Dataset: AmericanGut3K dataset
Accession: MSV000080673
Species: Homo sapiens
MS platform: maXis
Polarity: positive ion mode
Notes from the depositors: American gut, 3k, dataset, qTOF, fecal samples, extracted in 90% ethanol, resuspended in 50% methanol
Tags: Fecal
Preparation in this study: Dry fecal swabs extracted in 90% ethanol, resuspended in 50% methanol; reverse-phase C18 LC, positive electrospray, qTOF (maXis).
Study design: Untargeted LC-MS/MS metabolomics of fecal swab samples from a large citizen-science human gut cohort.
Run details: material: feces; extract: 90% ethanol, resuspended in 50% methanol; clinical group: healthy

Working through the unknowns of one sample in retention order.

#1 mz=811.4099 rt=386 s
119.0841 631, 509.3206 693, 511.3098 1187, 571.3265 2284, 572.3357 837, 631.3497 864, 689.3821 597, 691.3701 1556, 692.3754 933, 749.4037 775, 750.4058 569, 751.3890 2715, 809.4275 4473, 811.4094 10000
Tentative composition C41H63O16+. A better scan would help confirm this. Confidence 0.78.
Peaks: 511.3098 = C24H47O11+; 571.3265 = C33H47O8+; 691.3701 = C37H55O12+ (C4H8O4 lost); 692.3754 = C37H56O12+•; 751.3890 = C39H59O14+ (C2H4O2 lost); 811.4094 = C41H63O16+ (precursor)
Structure candidates for C41H62O16 [M+H]+, most likely first: 8% CCOCC1C2(C)CCC3C(C)(C(OC(C)=O)C(OC(C)=O)C4(C)C3(O)CC(C)C3OC34C(=O)OC)C2C(OC(C)=O)C(OC(C)=O)C1(COC)C(C)OC(C)=O; 7% CCOCC1(C(C)OC(C)=O)C(OC(C)=O)C(OC(C)=O)C2C(C)(CCC3C2(C)C(OC(C)=O)C(OC(C)=O)C2(C)C3(O)CC(C)C3OC32C(=O)OC)C1COC; 85% not listed

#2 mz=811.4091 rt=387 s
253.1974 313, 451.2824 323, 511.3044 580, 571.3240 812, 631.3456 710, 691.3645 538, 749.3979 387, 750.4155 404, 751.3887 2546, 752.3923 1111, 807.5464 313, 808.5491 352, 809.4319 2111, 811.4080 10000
Tentative composition C39H64NaO16+. A better scan would help confirm this. Confidence 0.80.
Peaks: 451.2824 = C27H40NaO4+; 511.3044 = C29H44NaO6+; 571.3240 = C31H48NaO8+; 631.3456 = C33H52NaO10+ (C6H12O6 lost); 749.3979 = C36H61O16+ (C3H3Na lost); 750.4155 = C38H63NaO13+•; 811.4080 = C39H64NaO16+ (precursor)

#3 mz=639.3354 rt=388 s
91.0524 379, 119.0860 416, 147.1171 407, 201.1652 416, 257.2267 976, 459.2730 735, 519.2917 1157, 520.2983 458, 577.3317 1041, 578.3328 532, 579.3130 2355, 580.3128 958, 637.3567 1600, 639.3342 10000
Tentative composition C31H52NaO12+. A better scan would help confirm this. Confidence 0.79.
Peaks: 119.0860 = C9H11+; 147.1171 = C11H15+; 257.2267 = C19H29+; 459.2730 = C25H40NaO6+ (C6H12O6 lost); 520.2983 = C27H45NaO8+•; 577.3317 = C30H50NaO9+ (CH2O3 lost); 579.3130 = C29H48NaO10+ (C2H4O2 lost); 639.3342 = C31H52NaO12+ (precursor)
